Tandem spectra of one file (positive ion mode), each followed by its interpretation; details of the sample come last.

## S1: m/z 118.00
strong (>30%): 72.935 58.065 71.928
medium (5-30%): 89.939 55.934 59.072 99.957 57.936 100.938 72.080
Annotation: Reads as inorganic or metal-containing ion. tR 151 s.

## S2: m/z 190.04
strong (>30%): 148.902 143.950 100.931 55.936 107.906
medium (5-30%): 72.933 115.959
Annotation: Reads as inorganic or metal-containing ion. This scan alone may not settle the call. tR 153 s.

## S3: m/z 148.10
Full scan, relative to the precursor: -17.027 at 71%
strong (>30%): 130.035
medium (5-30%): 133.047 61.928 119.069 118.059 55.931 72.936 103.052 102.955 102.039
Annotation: Reads as inorganic or metal-containing ion. This scan alone may not settle the call. tR 153 s.

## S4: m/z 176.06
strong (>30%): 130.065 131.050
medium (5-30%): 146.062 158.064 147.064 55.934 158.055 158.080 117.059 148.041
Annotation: Reads as inorganic or metal-containing ion. This scan alone may not settle the call. tR 150 s.

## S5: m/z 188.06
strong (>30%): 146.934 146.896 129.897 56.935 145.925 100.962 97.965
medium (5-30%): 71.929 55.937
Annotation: Reads as inorganic or metal-containing ion. This scan alone may not settle the call. tR 150 s.

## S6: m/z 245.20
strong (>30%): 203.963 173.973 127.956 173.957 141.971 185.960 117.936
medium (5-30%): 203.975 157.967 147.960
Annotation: Reads as inorganic or metal-containing ion. This scan alone may not settle the call. tR 150 s.

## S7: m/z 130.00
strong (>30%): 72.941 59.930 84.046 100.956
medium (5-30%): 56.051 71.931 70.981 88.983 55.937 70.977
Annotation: Reads as inorganic or metal-containing ion. tR 149 s.

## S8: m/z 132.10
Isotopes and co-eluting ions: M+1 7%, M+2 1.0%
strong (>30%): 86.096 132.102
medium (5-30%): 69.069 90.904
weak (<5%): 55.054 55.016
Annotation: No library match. Formula: undetermined. tR 151 s.

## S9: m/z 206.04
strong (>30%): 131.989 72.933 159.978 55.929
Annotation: Reads as inorganic or metal-containing ion. This scan alone may not settle the call. tR 150 s.

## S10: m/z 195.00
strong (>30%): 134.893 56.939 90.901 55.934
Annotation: Reads as inorganic or metal-containing ion. This scan alone may not settle the call. tR 149 s.

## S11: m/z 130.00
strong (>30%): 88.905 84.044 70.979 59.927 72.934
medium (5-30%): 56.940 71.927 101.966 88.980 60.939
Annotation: Reads as inorganic or metal-containing ion. tR 152 s.

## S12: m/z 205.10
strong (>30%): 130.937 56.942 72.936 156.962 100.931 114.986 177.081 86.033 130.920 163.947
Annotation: Reads as inorganic or metal-containing ion. This scan alone may not settle the call. tR 151 s.

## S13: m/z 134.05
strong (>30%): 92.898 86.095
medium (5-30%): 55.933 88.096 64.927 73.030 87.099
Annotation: Reads as inorganic or metal-containing ion. This scan alone may not settle the call. tR 150 s.

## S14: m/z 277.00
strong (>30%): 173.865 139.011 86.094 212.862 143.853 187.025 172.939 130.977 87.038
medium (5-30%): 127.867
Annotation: Reads as inorganic or metal-containing ion. This scan alone may not settle the call. tR 151 s.

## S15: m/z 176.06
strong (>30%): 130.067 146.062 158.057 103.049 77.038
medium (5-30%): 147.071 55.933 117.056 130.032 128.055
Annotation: Reads as inorganic or metal-containing ion. This scan alone may not settle the call. tR 152 s.

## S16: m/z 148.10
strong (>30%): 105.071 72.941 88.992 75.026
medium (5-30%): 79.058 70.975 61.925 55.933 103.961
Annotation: Reads as inorganic or metal-containing ion. This scan alone may not settle the call. tR 151 s.

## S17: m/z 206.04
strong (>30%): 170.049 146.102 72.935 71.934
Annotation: Reads as inorganic or metal-containing ion. This scan alone may not settle the call. tR 153 s.

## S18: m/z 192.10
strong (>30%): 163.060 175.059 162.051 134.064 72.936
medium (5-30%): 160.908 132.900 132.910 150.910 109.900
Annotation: Reads as inorganic or metal-containing ion. This scan alone may not settle the call. tR 151 s.

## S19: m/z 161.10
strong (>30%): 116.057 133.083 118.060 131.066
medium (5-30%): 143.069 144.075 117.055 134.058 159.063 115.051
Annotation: Reads as inorganic or metal-containing ion. This scan alone may not settle the call. tR 151 s.

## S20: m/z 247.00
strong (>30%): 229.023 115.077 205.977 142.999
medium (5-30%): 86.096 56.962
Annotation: Reads as inorganic or metal-containing ion. This scan alone may not settle the call. tR 150 s.

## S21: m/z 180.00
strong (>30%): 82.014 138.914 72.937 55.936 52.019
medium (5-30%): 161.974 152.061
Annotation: Reads as inorganic or metal-containing ion. tR 149 s.

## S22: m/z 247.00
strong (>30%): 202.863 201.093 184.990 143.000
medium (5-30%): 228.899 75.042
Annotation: Reads as inorganic or metal-containing ion. This scan alone may not settle the call. tR 152 s.

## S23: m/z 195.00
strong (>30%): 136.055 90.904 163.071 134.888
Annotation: Reads as inorganic or metal-containing ion. This scan alone may not settle the call. tR 152 s.

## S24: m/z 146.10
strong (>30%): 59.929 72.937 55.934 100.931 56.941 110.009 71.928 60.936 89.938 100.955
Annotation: Reads as inorganic or metal-containing ion. tR 151 s.

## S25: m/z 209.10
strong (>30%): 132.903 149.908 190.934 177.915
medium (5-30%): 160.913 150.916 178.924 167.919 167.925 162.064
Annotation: Reads as inorganic or metal-containing ion. tR 152 s.

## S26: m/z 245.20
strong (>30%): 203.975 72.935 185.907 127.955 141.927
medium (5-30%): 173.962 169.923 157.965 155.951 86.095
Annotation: Reads as inorganic or metal-containing ion. This scan alone may not settle the call. tR 152 s.

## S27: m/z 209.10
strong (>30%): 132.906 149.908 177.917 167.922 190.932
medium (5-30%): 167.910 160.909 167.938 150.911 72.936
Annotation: Reads as inorganic or metal-containing ion. tR 149 s.

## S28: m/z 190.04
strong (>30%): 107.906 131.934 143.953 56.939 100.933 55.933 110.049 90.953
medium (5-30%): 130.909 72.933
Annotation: Reads as inorganic or metal-containing ion. This scan alone may not settle the call. tR 150 s.

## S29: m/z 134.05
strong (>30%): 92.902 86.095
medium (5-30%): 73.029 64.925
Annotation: Reads as inorganic or metal-containing ion. This scan alone may not settle the call. tR 153 s.

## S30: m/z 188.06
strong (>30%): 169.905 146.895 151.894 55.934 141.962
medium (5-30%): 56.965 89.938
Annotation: Reads as inorganic or metal-containing ion. This scan alone may not settle the call. tR 152 s.

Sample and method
Species: Mus musculus
MS platform: ABI Sciex 5600 TripleTOF
Preparation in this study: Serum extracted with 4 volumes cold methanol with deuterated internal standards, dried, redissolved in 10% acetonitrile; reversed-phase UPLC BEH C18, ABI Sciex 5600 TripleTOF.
Treatment: untreated control
Material: serum
Genotype: wild type
Sample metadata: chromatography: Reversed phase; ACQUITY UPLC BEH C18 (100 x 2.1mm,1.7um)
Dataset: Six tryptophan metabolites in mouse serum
